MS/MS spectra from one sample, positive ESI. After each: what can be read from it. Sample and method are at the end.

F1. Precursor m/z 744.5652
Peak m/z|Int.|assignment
292.2624|2595|C19H34NO+
364.3149|1261|
534.4823|1527|
546.4879|4126|C35H64NO3+
564.4922|10000|
582.4965|1209|
667.6154|3865|
685.6154|1193|
726.5462|8135|
744.5655|3218|C41H78NO10+ precursor
-> Probably HexCer 35:2;O4, C41H77NO10, as [M+H]+. Estimated probability 0.89. Elutes at 10.0 min.

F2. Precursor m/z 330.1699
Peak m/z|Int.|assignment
91.0548|3638|C7H7+
103.0573|1505|
105.0698|9097|C8H9+
107.0487|7173|C7H7O+
121.0647|2747|C8H9O+
131.0864|2915|C10H11+
133.0635|10000|
145.0638|2007|C10H9O+
163.0728|5752|
189.0876|2859|
-> Tentative composition C19H24NO4+. Another ion of the same compound would help confirm this. Estimated probability 0.77. Elutes at 10.1 min.

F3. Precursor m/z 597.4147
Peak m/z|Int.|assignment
123.1193|280|
135.1163|147|
165.0939|162|
218.1978|124|
409.3423|1775|C27H46NaO+
409.3646|764|C24H50NaO3+
411.3528|171|
561.4851|399|
579.4775|304|
597.4138|10000|C35H58NaO6+ precursor
-> Tentative composition C35H58NaO6+. Another ion of the same compound would help confirm this. Estimated probability 0.83. Elutes at 10.1 min.

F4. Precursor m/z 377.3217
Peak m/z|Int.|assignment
69.0709|3574|C5H9+
81.0713|2632|C6H9+
195.1136|1949|
209.1317|1570|C16H17+
213.1662|1810|C16H21+
251.1798|2683|C19H23+
252.1865|1836|
253.1984|1713|
293.2289|2389|C22H29+ (loss of C6H12)
377.3177|10000|C28H41+ precursor
-> C28H41+; most likely C28H44O2 as [M+H-2H2O]+. No structure assigned. Likely class: Steroids and steroid derivatives. Estimated probability 0.79. Elutes at 10.1 min.
Possible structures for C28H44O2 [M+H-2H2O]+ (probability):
  5,6-Epoxyergosterol, CC(C)C(C)C=CC(C)C1CCC2C3=CC4OC45CC(O)CCC5(C)C3CCC21C 0.11
  CC(C)C(C)C=CC(C)C1CCC2C3=CCC4(O)CC(O)CCC4(C)C3=CCC21C (in silico) 0.04
  CC(C)C(C)C=CC(C)C1CCC2C3=CC(O)C4=CC(O)CCC4(C)C3CCC21C (in silico) 0.04
  not listed 0.81

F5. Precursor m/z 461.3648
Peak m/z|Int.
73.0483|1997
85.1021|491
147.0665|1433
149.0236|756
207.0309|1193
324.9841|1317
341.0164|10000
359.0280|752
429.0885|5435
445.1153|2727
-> Reads as siloxane background ion. Estimated probability 0.95. Elutes at 10.1 min.

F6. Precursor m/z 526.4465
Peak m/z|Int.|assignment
80.0519|1490|
81.0697|418|C6H9+
83.0847|421|C6H11+
283.2160|737|
283.2272|1383|C17H31O3+
311.2709|1000|
491.4083|10000|C31H55O4+ (loss of H2O + NH3)
491.4570|460|
508.4431|581|
508.4623|1337|
-> Tentative composition C31H60NO5+. Elutes at 10.1 min.

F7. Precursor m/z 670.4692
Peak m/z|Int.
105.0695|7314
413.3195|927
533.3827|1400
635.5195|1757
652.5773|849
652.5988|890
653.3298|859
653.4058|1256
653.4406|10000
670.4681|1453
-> Mass differences fit NH3 to 653.4406. Elutes at 10.1 min.

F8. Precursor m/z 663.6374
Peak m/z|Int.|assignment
100.1122|748|C6H14N+
355.3682|777|C22H47N2O+
364.3544|913|
364.3705|426|
381.3840|5723|C24H49N2O+
645.6271|10000|C42H81N2O2+ (loss of H2O)
663.6295|4312|
-> C42H83N2O3+; most likely C42H82N2O3 as [M+H]+. No structure assigned. Likely class: Fatty Acyls. Estimated probability 0.76. Elutes at 10.1 min.
Possible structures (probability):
  CCCCCCC(O)CCCCCCCCCCC(=O)NCCCCCCNC(=O)CCCCCCCCCCC(O)CCCCCC as [M+H-H2O]+ 0.06
  CCCCCCCCC=CCCCCCCCC(=O)NCCCCCCNC(=O)CCCCCCCCCCC(O)CCCCCC as [M+H]+ (in silico) 0.06
  not listed 0.88

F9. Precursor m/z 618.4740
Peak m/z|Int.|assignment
138.0567|1558|C7H8NO2+
147.1175|1392|C11H15+
161.1327|1282|C12H17+
201.1091|911|
204.0879|3525|C8H14NO5+
215.1810|1683|C16H23+
397.3836|9014|C29H49+
401.3394|3667|C27H45O2+
601.3121|1125|
618.4742|10000|C37H64NO6+ precursor
-> Tentative composition C37H64NO6+. Estimated probability 0.67. Elutes at 10.1 min.

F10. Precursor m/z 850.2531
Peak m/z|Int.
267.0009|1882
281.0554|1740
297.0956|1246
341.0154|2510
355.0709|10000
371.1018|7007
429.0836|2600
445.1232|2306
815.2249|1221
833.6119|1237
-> Reads as siloxane background ion. Estimated probability 0.95. Elutes at 10.1 min.

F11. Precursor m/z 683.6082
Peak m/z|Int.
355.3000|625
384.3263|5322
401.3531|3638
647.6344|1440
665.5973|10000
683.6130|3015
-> Mass differences fit H2O to 665.5973, HCl to 647.6344. Elutes at 10.1 min.

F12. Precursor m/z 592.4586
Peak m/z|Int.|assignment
83.0864|4031|C6H11+
252.2687|1543|C17H34N+
255.2093|3091|C19H27+
295.2298|2108|C18H31O3+
311.2957|1172|C20H39O2+
334.2394|4749|C20H32NO3+
395.3649|10000|C29H47+
556.4919|2532|
574.4526|5493|C35H60NO5+ (loss of H2O)
592.4556|5088|C35H62NO6+ precursor
-> Tentative composition C35H62NO6+. Estimated probability 0.86. Elutes at 10.1 min.

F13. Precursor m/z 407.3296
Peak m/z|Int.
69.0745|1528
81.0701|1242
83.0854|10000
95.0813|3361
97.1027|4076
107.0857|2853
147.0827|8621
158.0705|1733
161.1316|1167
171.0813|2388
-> By mass alone: 97.1027 C7H13+, 83.0854 C6H11+, 81.0701 C6H9+. Elutes at 10.1 min.

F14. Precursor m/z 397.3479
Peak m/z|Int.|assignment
81.0706|623|C6H9+
95.0857|908|C7H11+
97.1016|532|C7H13+
109.1010|867|C8H13+
121.0646|10000|C8H9O+
123.1162|450|C9H15+
135.0805|647|C9H11O+
147.0806|1429|C10H11O+
161.0958|964|C11H13O+
397.3456|1692|C28H45O+ precursor
-> C28H45O+; most likely C28H44O as [M+H]+. No structure assigned. Estimated probability 0.75. Elutes at 10.2 min.
Possible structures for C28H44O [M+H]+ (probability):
  CC(C)C(C)CCC(C)C1CCC2C3CCC4=CC(=O)C=CC4(C)C3CCC12C (in silico) 0.10
  CCC(CCC(C)C1CCC2C1CCC1C2CCC2=CC(=O)C=CC21C)C(C)C 0.06
  not listed 0.84

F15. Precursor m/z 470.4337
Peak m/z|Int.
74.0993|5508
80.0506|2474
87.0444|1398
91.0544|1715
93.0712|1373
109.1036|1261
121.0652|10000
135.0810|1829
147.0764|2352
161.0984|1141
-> By mass alone: 93.0712 C7H9+, 87.0444 C4H7O2+, 80.0506 C5H6N+. Elutes at 10.2 min.

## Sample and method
Source given for the study: unidentified soil organisms
Acquired on: TripleTOF 5600
Method: positive mode, TripleTOF 5600
Material: soil
Data set: Nitrogen deposition soil samples
